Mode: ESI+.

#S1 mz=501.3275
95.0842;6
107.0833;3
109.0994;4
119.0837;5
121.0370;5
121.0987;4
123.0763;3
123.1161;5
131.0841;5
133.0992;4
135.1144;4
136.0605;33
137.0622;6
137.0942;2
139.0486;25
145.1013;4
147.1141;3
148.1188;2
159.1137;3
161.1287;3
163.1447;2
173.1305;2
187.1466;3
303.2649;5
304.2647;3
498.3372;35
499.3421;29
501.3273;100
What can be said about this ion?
Ion formula probably C29H45N2O5+. A better scan would help confirm this. tR 10.5 min.

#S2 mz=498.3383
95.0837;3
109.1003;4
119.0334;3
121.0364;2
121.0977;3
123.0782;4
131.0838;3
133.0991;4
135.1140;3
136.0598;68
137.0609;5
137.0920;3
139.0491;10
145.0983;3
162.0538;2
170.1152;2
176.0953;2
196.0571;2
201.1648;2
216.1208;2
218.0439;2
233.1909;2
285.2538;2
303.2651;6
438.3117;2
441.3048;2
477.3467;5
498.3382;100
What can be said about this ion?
By mass alone: 139.0491 C6H7N2O2+, 109.1003 C8H13+. Tentative formulas, best first: C25H49NNaO7+ (79% of fragment height). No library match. tR 10.6 min.

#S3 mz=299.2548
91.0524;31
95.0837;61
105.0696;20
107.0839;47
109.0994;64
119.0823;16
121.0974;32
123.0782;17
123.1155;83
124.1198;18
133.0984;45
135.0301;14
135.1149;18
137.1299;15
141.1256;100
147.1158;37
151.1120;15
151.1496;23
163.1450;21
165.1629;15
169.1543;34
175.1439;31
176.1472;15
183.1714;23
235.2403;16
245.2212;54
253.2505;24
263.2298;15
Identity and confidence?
No formula scored well. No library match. tR 10.6 min.

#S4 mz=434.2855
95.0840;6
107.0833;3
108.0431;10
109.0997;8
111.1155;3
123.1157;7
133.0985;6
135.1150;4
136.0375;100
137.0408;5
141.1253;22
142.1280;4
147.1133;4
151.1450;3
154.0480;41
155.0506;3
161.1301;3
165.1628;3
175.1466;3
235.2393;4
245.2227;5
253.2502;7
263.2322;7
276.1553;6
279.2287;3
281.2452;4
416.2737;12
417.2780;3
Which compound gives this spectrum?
Ion formula probably C25H40NO5+. A better scan would help confirm this. tR 10.6 min.

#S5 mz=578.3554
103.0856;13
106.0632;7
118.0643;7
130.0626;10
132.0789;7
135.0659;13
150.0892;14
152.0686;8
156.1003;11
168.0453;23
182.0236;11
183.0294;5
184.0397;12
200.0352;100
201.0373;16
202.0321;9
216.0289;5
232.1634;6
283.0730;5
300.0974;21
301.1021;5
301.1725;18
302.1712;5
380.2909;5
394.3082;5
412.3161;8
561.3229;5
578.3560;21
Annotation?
By mass alone: 118.0643 C8H8N+, 103.0856 C4H11N2O+. No formula scored well. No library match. tR 10.7 min.

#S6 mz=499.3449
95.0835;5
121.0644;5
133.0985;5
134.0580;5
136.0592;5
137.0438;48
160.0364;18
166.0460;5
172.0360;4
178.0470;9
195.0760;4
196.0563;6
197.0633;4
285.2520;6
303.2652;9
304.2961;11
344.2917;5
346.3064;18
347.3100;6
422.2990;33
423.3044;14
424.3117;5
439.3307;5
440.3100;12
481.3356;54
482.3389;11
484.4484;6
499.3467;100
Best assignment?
Neutral losses: H2O to 481.3356, C2H5NO2 to 424.3117. No formula scored well. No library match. tR 10.7 min.

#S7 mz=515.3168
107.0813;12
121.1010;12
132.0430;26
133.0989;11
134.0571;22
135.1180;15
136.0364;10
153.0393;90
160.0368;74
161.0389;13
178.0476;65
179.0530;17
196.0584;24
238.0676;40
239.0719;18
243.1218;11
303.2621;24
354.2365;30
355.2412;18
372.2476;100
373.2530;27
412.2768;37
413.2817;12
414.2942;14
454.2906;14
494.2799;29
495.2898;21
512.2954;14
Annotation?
By mass alone: 121.1010 C9H13+. No formula scored well. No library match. tR 10.7 min.

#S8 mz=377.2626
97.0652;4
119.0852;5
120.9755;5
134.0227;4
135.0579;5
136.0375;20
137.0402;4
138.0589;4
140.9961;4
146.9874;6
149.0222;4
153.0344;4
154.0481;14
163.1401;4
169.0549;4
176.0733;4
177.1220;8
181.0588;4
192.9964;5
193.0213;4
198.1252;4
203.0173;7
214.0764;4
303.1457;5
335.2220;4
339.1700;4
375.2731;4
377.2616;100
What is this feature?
Ion formula probably C21H38NaO4+. Another ion of the same compound would help confirm this. tR 10.8 min.

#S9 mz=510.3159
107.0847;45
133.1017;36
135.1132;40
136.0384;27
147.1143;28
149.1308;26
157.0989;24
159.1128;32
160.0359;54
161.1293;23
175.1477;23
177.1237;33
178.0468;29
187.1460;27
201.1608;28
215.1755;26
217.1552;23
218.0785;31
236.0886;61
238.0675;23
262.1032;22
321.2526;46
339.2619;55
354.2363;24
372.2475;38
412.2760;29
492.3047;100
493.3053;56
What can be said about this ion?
Neutral losses: H2O to 492.3047. By mass alone: 107.0847 C8H11+. No formula scored well. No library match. tR 10.9 min.

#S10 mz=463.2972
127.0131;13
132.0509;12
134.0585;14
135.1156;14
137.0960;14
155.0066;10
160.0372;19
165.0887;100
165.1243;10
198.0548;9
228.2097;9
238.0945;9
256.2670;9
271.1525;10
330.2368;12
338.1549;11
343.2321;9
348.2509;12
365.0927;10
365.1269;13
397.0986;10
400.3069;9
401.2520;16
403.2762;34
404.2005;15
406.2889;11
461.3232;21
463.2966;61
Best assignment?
Neutral losses: C2H4O2 to 403.2762. By mass alone: 137.0960 C9H13O+, 135.1156 C10H15+. No formula scored well. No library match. tR 10.9 min.

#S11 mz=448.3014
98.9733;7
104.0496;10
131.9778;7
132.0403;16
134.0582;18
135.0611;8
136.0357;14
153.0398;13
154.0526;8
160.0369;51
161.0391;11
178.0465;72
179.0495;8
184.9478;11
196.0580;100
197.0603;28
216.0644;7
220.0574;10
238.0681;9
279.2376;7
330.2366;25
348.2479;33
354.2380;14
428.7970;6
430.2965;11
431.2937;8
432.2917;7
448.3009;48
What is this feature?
By mass alone: 104.0496 C7H6N+. No formula scored well. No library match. tR 10.9 min.

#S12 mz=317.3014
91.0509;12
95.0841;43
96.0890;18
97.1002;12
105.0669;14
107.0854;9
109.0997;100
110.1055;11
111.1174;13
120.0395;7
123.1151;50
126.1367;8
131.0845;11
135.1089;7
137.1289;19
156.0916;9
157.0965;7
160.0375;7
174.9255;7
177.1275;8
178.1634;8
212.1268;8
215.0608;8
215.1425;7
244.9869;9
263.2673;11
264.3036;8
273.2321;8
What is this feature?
By mass alone: 111.1174 C8H15+, 107.0854 C8H11+, 97.1002 C7H13+. No formula scored well. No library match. tR 11.0 min.

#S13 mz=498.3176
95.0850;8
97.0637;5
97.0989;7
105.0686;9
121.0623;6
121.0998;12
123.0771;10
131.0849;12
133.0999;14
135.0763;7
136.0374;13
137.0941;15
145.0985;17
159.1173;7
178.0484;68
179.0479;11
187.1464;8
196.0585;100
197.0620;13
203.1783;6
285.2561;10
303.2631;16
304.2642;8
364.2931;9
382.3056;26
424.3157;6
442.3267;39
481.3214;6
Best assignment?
By mass alone: 133.0999 C10H13+, 131.0849 C10H11+, 95.0850 C7H11+. No formula scored well. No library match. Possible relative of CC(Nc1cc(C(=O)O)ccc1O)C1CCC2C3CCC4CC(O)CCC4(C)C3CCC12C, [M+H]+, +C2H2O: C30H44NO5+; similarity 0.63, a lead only. tR 11.1 min.

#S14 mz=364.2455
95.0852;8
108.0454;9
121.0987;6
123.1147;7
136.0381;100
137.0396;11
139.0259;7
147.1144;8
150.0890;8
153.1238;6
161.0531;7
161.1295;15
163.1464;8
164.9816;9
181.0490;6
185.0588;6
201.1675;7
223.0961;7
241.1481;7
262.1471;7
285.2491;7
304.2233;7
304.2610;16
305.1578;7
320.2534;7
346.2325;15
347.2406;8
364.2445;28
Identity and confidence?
Composition C21H34NO4+; not identified further. A better scan would help confirm this. tR 11.1 min.
Annotated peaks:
- 95.0852 C7H11+
- 136.0381 C7H6NO2+
- 163.1464 C12H19+
- 181.0490 C9H9O4+
- 185.0588 C12H9O2+
- 223.0961 C12H15O4+
- 364.2445 C21H34NO4+ (precursor)

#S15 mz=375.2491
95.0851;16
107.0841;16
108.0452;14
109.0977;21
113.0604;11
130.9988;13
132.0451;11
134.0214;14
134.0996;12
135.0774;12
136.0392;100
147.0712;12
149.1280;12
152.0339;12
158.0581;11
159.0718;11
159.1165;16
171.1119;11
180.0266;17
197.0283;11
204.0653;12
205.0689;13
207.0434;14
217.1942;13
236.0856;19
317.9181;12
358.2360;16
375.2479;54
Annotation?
By mass alone: 159.1165 C12H15+, 95.0851 C7H11+. No formula scored well. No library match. tR 11.1 min.

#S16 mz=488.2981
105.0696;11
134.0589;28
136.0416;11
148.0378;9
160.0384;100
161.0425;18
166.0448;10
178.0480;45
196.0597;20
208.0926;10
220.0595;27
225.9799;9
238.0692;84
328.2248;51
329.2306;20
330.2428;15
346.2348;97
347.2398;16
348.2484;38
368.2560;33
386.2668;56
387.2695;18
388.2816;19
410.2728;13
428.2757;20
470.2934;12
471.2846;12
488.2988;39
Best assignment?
Ion formula probably C28H42NO6+. tR 11.1 min.
Annotated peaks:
- 105.0696 C8H9+
- 134.0589 C8H8NO+
- 148.0378 C8H6NO2+
- 160.0384 C9H6NO2+
- 178.0480 C9H8NO3+
- 196.0597 C9H10NO4+
- 220.0595 C11H10NO4+
- 238.0692 C11H12NO5+
- 328.2248 C21H30NO2+
- 330.2428 C21H32NO2+
- 346.2348 C21H32NO3+
- 368.2560 C24H34NO2+
- 386.2668 C24H36NO3+
- 388.2816 C24H38NO3+
- 428.2757 C26H38NO4+ (C2H4O2 lost)
- 488.2988 C28H42NO6+ (precursor)

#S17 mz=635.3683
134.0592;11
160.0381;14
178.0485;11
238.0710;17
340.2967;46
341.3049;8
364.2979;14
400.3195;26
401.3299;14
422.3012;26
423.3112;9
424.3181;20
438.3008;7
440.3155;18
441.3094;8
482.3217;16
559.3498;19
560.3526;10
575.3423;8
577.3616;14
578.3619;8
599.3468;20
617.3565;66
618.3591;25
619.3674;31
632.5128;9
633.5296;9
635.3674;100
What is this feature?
Ion formula probably C37H51N2O7+. tR 11.1 min.
Annotated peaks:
- 134.0592 C8H8NO+
- 160.0381 C9H6NO2+
- 178.0485 C9H8NO3+
- 238.0710 C11H12NO5+
- 340.2967 C24H38N+
- 341.3049 C21H41O3+
- 364.2979 C26H38N+
- 400.3195 C26H42NO2+
- 424.3181 C28H42NO2+
- 440.3155 C28H42NO3+
- 441.3094 C27H41N2O3+
- 559.3498 C35H47N2O4+ (C2H4O3 lost)
- 575.3423 C35H47N2O5+ (C2H4O2 lost)
- 577.3616 C35H49N2O5+ (C2H2O2 lost)
- 599.3468 C37H47N2O5+ (2 H2O lost)
- 617.3565 C37H49N2O6+ (H2O lost)
- 635.3674 C37H51N2O7+ (precursor)

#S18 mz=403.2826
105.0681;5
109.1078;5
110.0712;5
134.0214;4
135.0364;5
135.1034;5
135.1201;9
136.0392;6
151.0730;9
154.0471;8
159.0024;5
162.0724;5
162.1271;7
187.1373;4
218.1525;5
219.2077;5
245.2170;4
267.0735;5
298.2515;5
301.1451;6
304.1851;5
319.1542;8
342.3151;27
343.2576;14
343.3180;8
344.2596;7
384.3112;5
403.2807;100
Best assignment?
Ion formula probably C25H39O4+. A better scan would help confirm this. tR 11.2 min.

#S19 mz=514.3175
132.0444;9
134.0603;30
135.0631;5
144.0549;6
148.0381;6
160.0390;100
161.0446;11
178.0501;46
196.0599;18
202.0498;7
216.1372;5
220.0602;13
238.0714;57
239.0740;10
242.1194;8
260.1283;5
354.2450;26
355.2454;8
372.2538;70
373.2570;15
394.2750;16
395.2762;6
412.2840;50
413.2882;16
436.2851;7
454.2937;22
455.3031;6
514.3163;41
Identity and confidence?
Neutral losses: C2H4O2 to 454.2937. Tentative formulas, best first: C27H48NO6S+ (100% of fragment height). If right, neutral C27H47NO6S, [M+H]+. Under C27H48NO6S+: peaks explained: 454.2937 C25H44NO4S+, 436.2851 C25H42NO3S+, 372.2538 C20H38NO3S+, 354.2450 C20H36NO2S+, 260.1283 C15H18NO3+, 242.1194 C12H20NO2S+, 238.0714 C11H12NO5+, 220.0602 C11H10NO4+, 216.1372 C14H18NO+, 202.0498 C11H8NO3+, 196.0599 C9H10NO4+, 178.0501 C9H8NO3+, 160.0390 C9H6NO2+, 148.0381 C8H6NO2+, 134.0603 C8H8NO+, 132.0444 C8H6NO+. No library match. tR 11.2 min.

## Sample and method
The study covers: Homo sapiens, Rattus norvegicus
Acquired on: maXis
Preparation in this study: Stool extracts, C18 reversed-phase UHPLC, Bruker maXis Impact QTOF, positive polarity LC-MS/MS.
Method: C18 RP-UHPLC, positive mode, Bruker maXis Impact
Material: stool
Title: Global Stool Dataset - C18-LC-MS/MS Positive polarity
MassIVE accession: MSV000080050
